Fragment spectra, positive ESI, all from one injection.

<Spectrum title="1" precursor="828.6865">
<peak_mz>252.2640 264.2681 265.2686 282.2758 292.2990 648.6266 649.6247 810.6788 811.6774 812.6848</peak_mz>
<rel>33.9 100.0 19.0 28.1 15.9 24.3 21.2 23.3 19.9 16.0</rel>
<ion>"" "C18H34N+" "" "C18H36NO+" "C20H38N+" "C42H82NO3+" "C46H81O+" "C48H92NO8+ (H2O lost)" "" ""</ion>
</Spectrum>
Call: Tentatively the lipid HexCer 42:1;O3 (C48H93NO9, [M+H]+). A better scan would help confirm this. Retention time: 870 s.

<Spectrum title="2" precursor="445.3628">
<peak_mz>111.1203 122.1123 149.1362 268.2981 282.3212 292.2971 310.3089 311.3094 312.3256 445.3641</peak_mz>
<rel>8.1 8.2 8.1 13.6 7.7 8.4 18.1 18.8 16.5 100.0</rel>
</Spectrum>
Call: No confident match or formula. Retention time: 547 s.

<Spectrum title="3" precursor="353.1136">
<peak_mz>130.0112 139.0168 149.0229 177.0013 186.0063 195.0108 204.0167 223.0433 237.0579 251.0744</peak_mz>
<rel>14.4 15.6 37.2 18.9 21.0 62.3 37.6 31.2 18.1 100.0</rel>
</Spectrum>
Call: Likely calcium adduct ion: CaC16H22N2O3Na+. Retention time: 422 s.

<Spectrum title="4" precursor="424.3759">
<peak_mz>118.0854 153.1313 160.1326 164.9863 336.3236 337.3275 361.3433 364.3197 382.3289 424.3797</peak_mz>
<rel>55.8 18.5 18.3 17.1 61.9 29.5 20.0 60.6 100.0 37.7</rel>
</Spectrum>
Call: Losses from the precursor: C3H6 to 382.3289. Fragments with one fitting formula: 118.0854 C5H12NO2+. Ranked ion formulas (unconfirmed): C26H50NO3+ (score 0.12, explains 50%). Retention time: 804 s.

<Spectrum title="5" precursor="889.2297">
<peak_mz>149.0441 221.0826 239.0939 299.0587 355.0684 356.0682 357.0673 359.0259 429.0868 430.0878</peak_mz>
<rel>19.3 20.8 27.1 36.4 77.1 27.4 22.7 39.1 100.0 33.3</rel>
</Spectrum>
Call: Likely siloxane background ion. Retention time: 860 s.

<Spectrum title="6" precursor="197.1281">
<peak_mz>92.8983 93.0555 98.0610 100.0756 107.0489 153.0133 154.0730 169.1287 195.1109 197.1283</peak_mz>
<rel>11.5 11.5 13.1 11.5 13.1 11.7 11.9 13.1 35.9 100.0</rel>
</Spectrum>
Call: Ranked ion formulas (unconfirmed): C10H17N2O2+ (score 0.61, explains 39%). Under C10H17N2O2+: fragments: 107.0489 C7H7O+, 100.0756 C5H10NO+, 98.0610 C5H8NO+. Retention time: 55 s.

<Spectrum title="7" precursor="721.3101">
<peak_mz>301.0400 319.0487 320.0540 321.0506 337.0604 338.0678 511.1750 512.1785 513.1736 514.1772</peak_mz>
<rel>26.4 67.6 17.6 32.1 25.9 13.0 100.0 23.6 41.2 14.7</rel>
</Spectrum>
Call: Ranked ion formulas (unconfirmed): C36H49O15+ (score 0.29, explains 94%). Retention time: 201 s.

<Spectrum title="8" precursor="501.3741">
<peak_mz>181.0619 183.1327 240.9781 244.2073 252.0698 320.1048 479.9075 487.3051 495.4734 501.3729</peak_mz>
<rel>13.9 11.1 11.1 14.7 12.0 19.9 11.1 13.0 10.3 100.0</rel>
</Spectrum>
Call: Unassigned. Retention time: 714 s.

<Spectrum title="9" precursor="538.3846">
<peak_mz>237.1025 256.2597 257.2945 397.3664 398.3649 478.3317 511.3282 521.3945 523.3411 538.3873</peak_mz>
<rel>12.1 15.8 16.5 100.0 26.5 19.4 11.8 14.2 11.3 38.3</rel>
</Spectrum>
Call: Losses from the precursor: C2H8NO4P to 397.3664. Ranked ion formulas (unconfirmed): C29H52N3O6+ (score 0.15, explains 69%). Retention time: 742 s.

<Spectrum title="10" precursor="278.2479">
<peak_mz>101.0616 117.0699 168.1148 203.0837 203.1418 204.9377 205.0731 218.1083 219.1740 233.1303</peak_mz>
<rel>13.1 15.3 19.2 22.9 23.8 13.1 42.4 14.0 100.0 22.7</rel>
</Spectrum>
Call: Losses from the precursor: C3H9N to 219.1740. Retention time: 367 s.

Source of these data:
Source given for the study: mixed oral bacterial isolates
Mass spectrometer: maXis
Material: biofilm extract
Medium: SHI medium with sucrose
Title: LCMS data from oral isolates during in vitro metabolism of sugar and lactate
